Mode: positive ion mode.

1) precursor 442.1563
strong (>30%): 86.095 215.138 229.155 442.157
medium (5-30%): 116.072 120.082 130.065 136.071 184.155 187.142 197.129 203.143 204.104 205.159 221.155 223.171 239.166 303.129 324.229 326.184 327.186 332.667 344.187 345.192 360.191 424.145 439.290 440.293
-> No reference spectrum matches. Tentative formulas, best first: C20H29ClN3O4S+ (92% of fragment height). Mass differences fit H2O to 424.145. By mass alone: 116.072 C5H10NO2+, 86.095 C5H12N+. Often a marker: 86.095 (leucine or isoleucine immonium); isomers are possible. Observed at 176 s.

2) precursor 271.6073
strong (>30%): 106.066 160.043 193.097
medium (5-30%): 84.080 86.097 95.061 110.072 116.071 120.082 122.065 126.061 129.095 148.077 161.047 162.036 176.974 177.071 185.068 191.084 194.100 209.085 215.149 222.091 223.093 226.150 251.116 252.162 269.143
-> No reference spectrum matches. No formula scored well. Observed at 177 s.

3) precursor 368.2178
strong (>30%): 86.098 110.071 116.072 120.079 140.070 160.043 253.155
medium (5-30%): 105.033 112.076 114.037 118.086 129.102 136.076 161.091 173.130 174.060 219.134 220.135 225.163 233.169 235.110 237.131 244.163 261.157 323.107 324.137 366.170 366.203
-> Ion C18H30N3O5+, likely [M+H]+ of C18H29N3O5; structure open. A better scan would help confirm this. Observed at 177 s.
Assigned peaks: 86.098: C5H12N+; 105.033: C7H5O+; 110.071: C5H8N3+; 112.076: C6H10NO+; 116.072: C5H10NO2+; 118.086: C5H12NO2+; 120.079: C8H10N+; 129.102: C6H13N2O+; 136.076: C8H10NO+; 140.070: C7H10NO2+; 161.091: C6H13N2O3+; 173.130: C8H17N2O2+ (C10H13NO3 lost); 219.134: C9H19N2O4+ (C9H11NO lost); 220.135: C13H18NO2+ (C5H12N2O3 lost); 225.163: C17H21+ (CH9N3O5 lost); 244.163: C11H22N3O3+ (C7H8O2 lost); 253.155: C13H21N2O3+ (C5H9NO2 lost)

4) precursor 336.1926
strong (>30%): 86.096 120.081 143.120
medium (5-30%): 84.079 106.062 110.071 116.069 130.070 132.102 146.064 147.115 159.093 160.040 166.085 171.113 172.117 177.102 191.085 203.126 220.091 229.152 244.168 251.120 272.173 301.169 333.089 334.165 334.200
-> Best ion formula, uncertain: C17H26N3O4+. Observed at 178 s.
Possible structures for C17H25N3O4 [M+H]+ (probability): 20% Gly-Leu-Phe, CC(C)CC(NC(=O)CN)C(=O)NC(Cc1ccccc1)C(=O)O; 16% Leu-Gly-Phe, CC(C)CC(N)C(=O)NCC(=O)NC(Cc1ccccc1)C(=O)O; 4% Gly-Ile-Phe, CCC(C)C(NC(=O)CN)C(=O)NC(Cc1ccccc1)C(=O)O; 3% Ile-Gly-Phe, CCC(C)C(N)C(=O)NCC(=O)NC(Cc1ccccc1)C(=O)O; 57% not listed
Assigned peaks: 84.079: C5H10N+; 86.096: C5H12N+; 110.071: C5H8N3+; 116.069: C5H10NO2+; 120.081: C8H10N+; 132.102: C6H14NO2+; 143.120: C7H15N2O+ (C10H11NO3 lost); 159.093: C10H11N2+ (C7H15NO4 lost); 160.040: C9H6NO2+ (C8H20N2O2 lost); 166.085: C9H12NO2+ (C8H14N2O2 lost); 171.113: C8H15N2O2+ (C9H11NO2 lost); 177.102: C10H13N2O+ (C7H13NO3 lost); 191.085: C15H11+ (C2H15N3O4 lost); 251.120: C16H15N2O+ (CH11NO3 lost)

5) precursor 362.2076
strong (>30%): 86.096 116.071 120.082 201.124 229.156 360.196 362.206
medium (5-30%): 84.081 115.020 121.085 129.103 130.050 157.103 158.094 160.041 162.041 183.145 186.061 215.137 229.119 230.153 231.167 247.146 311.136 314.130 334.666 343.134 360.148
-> Ion C19H28N3O4+, likely [M+H]+ of C19H27N3O4; structure open. A better scan would help confirm this. Observed at 178 s.
Assigned peaks: 84.081: C5H10N+; 86.096: C5H12N+; 116.071: C5H10NO2+; 120.082: C8H10N+; 129.103: C6H13N2O+; 130.050: C5H8NO3+; 201.124: C9H17N2O3+ (C10H11NO lost); 215.137: C10H19N2O3+ (C9H9NO lost); 229.119: C10H17N2O4+ (C9H11N lost); 229.156: C11H21N2O3+ (C8H7NO lost); 230.153: C15H20NO+ (C4H8N2O3 lost); 247.146: C14H19N2O2+ (C5H9NO2 lost); 362.206: precursor

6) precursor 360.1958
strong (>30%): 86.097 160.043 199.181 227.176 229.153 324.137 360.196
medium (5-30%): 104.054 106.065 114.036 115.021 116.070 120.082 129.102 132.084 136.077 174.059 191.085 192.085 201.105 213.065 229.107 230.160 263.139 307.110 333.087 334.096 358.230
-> Ion C16H30N3O4S+, likely [M+H]+ of C16H29N3O4S; structure open. A better scan would help confirm this. Observed at 179 s.
Assigned peaks: 86.097: C5H12N+; 104.054: C4H10NS+; 106.065: C7H8N+; 114.036: C5H8NS+; 115.021: C5H7OS+; 116.070: C5H10NO2+; 120.082: C8H10N+; 129.102: C6H13N2O+; 132.084: C6H14NS+; 136.077: C5H14NOS+; 160.043: C6H10NO2S+; 174.059: C7H12NO2S+ (C9H18N2O2 lost); 192.085: C11H14NS+ (C5H16N2O4 lost); 199.181: C11H23N2O+ (C5H7NO3S lost); 201.105: C9H17N2OS+ (C7H13NO3 lost); 227.176: C12H23N2O2+ (C4H7NO2S lost); 229.107: C15H17S+ (CH13N3O4 lost); 229.153: C11H21N2O3+ (C5H9NOS lost); 263.139: C14H19N2O3+ (C2H11NOS lost); 360.196: precursor

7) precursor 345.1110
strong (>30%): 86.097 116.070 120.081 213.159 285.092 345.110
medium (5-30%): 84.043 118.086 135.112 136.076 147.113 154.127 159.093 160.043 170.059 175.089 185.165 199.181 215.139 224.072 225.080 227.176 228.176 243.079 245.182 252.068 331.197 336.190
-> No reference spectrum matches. Tentative formulas, best first: C14H21N2O6S+ (80% of fragment height). Mass differences fit C2H4O2 to 285.092. By mass alone: 118.086 C5H12NO2+, 116.070 C5H10NO2+, 86.097 C5H12N+. Often a marker: 86.097 (leucine or isoleucine immonium); isomers are possible. Observed at 180 s.

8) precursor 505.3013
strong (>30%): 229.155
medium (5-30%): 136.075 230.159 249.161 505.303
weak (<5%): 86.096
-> [M+H]+ of C26H40N4O6; a weak lead is CCC(C)C(NC(=O)C1CCCN1C(=O)C(NC(=O)C(N)Cc1ccc(O)cc1)C(C)CC)C(=O)O or something close to it. Likely class: Polypeptides. Observed at 181 s.
Possible structures for C26H40N4O6 [M+H]+ (probability): 38% CCC(C)C(NC(=O)C1CCCN1C(=O)C(NC(=O)C(N)Cc1ccc(O)cc1)C(C)CC)C(=O)O; 3% CCC(C)C(NC(=O)C1CCCN1C(=O)C(CC(C)C)NC(=O)C(N)Cc1ccc(O)cc1)C(=O)O (in silico); 3% CCC(C)C(NC(=O)C(N)Cc1ccc(O)cc1)C(=O)N1CCCC1C(=O)NC(CC(C)C)C(=O)O (in silico); 56% not listed
Assigned peaks: 86.096: C5H12N+; 136.075: C8H10NO+; 229.155: C11H21N2O3+; 249.161: C14H21N2O2+; 505.303: precursor

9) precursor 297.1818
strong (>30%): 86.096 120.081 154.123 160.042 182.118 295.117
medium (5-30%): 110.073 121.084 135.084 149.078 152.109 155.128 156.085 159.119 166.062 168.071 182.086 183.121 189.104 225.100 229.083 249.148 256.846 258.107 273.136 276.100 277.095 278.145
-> Ion formula C15H25N2O4+; adduct and structure open. A better scan would help confirm this. Observed at 182 s.

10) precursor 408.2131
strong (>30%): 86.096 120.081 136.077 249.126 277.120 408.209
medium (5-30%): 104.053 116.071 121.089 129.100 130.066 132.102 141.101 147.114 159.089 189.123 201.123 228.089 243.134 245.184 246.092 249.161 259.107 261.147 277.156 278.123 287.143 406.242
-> Ion C20H30N3O6+, likely [M+H]+ of C20H29N3O6; structure open. Observed at 184 s.
Possible structures for C20H29N3O6 [M+H]+ (probability): 19% Phe-Glu-Leu, CC(C)CC(NC(=O)C(CCC(=O)O)NC(=O)C(N)Cc1ccccc1)C(=O)O; 11% Phe-Glu-Ile, CCC(C)C(NC(=O)C(CCC(=O)O)NC(=O)C(N)Cc1ccccc1)C(=O)O; 6% Glu-Phe-Leu, CC(C)CC(NC(=O)C(Cc1ccccc1)NC(=O)C(N)CCC(=O)O)C(=O)O; 64% not listed
Assigned peaks: 86.096: C5H12N+; 116.071: C5H10NO2+; 120.081: C8H10N+; 130.066: C9H8N+; 132.102: C6H14NO2+; 136.077: C8H10NO+; 141.101: C7H13N2O+; 147.114: C6H15N2O2+; 189.123: C8H17N2O3+; 201.123: C9H17N2O3+; 243.134: C11H19N2O4+ (C9H11NO2 lost); 245.184: C12H25N2O3+ (C8H5NO3 lost); 246.092: C17H12NO+ (C3H18N2O5 lost); 249.126: C18H17O+ (C2H13N3O5 lost); 259.107: C14H15N2O3+ (C6H15NO3 lost); 261.147: C16H21O3+ (C4H9N3O3 lost); 277.156: C15H21N2O3+ (C5H9NO3 lost); 408.209: precursor

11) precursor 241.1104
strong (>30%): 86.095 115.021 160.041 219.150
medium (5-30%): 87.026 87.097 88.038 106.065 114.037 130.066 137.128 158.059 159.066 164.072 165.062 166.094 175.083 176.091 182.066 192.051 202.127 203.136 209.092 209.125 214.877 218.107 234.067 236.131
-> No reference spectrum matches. No formula scored well. By mass alone: 86.095 C5H12N+. Often a marker: 86.095 (leucine or isoleucine immonium); isomers are possible. Observed at 186 s.

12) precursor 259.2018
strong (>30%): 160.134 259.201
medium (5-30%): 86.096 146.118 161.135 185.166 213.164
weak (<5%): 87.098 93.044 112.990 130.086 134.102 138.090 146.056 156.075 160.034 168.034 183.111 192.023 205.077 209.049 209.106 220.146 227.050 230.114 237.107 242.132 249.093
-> Ion C13H27N2O3+, likely [M+H]+ of C13H26N2O3; structure open. Likely class: Carboxylic acids and derivatives. A better scan would help confirm this. Observed at 187 s.
Possible structures for C13H26N2O3 [M+H]+ (probability): 14% Leu-leu-ome, COC(=O)C(CC(C)C)NC(=O)C(N)CC(C)C; 4% CCC(C)C(NC(=O)C(N)CC(C)C)C(=O)OC (in silico); 3% methyl 2-(3-isopentylureido)-3-methylpentanoate, CCC(C)C(NC(=O)NCCC(C)C)C(=O)OC; 79% not listed
Assigned peaks: 86.096: C5H12N+ (C8H15NO3 lost); 146.118: C7H16NO2+ (C6H11NO lost); 160.134: C8H18NO2+ (C5H9NO lost); 185.166: C10H21N2O+ (C3H6O2 lost); 259.201: precursor

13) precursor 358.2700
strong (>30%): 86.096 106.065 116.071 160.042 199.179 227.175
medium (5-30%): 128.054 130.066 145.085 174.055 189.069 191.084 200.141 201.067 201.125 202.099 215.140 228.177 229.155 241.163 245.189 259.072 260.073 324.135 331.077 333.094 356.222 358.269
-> Ion C18H36N3O4+, likely [M+H]+ of C18H35N3O4; structure open. A better scan would help confirm this. Observed at 187 s.
Assigned peaks: 86.096: C5H12N+; 106.065: C7H8N+; 116.071: C5H10NO2+; 130.066: C9H8N+; 145.085: C7H13O3+; 174.055: C10H8NO2+ (C8H28N2O2 lost); 191.084: C15H11+ (C3H25N3O4 lost); 199.179: C11H23N2O+ (C7H13NO3 lost); 201.125: C9H17N2O3+ (C9H19NO lost); 215.140: C10H19N2O3+ (C8H17NO lost); 227.175: C12H23N2O2+ (C6H13NO2 lost); 229.155: C11H21N2O3+ (C7H15NO lost); 245.189: C17H25O+ (CH11N3O3 lost); 358.269: precursor

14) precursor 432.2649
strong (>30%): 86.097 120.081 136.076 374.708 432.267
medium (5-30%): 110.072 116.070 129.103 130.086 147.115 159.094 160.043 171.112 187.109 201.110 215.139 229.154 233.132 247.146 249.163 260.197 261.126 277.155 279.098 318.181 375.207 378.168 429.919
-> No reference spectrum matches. No formula scored well. By mass alone: 116.070 C5H10NO2+, 86.097 C5H12N+. Often a marker: 86.097 (leucine or isoleucine immonium); isomers are possible. Observed at 188 s.

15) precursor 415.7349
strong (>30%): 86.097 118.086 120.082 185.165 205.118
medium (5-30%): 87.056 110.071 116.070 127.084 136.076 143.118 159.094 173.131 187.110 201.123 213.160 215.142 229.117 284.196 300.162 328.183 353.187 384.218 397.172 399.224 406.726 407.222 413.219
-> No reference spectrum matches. No formula scored well. By mass alone: 118.086 C5H12NO2+, 116.070 C5H10NO2+, 87.056 C3H7N2O+, 86.097 C5H12N+. Often a marker: 86.097 (leucine or isoleucine immonium); isomers are possible. Observed at 189 s.

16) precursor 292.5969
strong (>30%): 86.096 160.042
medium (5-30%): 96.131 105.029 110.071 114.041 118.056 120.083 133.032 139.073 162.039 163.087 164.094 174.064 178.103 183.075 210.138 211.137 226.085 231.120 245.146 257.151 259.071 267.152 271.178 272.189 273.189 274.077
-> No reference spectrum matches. No formula scored well. By mass alone: 86.096 C5H12N+. Often a marker: 86.096 (leucine or isoleucine immonium); isomers are possible. Observed at 191 s.

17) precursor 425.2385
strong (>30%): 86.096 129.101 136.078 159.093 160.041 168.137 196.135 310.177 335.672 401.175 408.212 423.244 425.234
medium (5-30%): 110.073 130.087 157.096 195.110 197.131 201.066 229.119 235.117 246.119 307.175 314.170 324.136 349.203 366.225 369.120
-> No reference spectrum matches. Tentative formulas, best first: C20H33N4O6+ (77% of fragment height). Mass differences fit NH3 to 408.212. By mass alone: 86.096 C5H12N+. Often a marker: 86.096 (leucine or isoleucine immonium); isomers are possible. Observed at 191 s.

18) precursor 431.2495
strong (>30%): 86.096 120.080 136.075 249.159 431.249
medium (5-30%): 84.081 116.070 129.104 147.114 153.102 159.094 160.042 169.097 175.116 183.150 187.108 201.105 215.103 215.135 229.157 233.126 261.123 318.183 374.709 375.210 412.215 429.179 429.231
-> Best ion formula, uncertain: C19H35N4O7+. This spectrum alone may not be enough to confirm it. Observed at 192 s.
Assigned peaks: 84.081: C5H10N+; 86.096: C5H12N+; 116.070: C5H10NO2+; 120.080: C8H10N+; 136.075: C8H10NO+; 147.114: C6H15N2O2+; 153.102: C8H13N2O+; 169.097: C8H13N2O2+; 183.150: C10H19N2O+; 187.108: C8H15N2O3+; 215.103: C9H15N2O4+; 249.159: C14H21N2O2+ (C5H14N2O5 lost); 318.183: C17H24N3O3+ (C2H11NO4 lost); 375.210: C17H31N2O7+ (C2H4N2 lost); 431.249: precursor

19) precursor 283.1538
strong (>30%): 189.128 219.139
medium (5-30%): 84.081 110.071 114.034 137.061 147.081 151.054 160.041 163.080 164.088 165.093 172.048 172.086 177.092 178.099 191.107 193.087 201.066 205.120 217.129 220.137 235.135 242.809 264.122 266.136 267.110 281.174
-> Ion C15H23O5+, likely [M+H]+ of C15H22O5; structure open. Observed at 193 s.
Assigned peaks: 147.081: C10H11O+ (C5H12O4 lost); 151.054: C12H7+ (C3H16O5 lost); 177.092: C11H13O2+ (C4H10O3 lost); 189.128: C13H17O+ (C2H6O4 lost); 191.107: C12H15O2+ (C3H8O3 lost); 193.087: C11H13O3+ (C4H10O2 lost); 219.139: C14H19O2+ (CH2O2 + H2O lost)

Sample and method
Organism: Mus musculus
MS platform: maXis
Genotype: Iga knockout
Strain: C57Bl/6
Health: NASH, obesity, HCC, no IgA, ABX
Method: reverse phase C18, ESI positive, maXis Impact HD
Extract: ethanol-water (9:1)
Time: 11 months
Treatment: high-fat diet
Antibiotics: ampicillin, vancomycin, neomycin, metronidazole
Material: feces
Data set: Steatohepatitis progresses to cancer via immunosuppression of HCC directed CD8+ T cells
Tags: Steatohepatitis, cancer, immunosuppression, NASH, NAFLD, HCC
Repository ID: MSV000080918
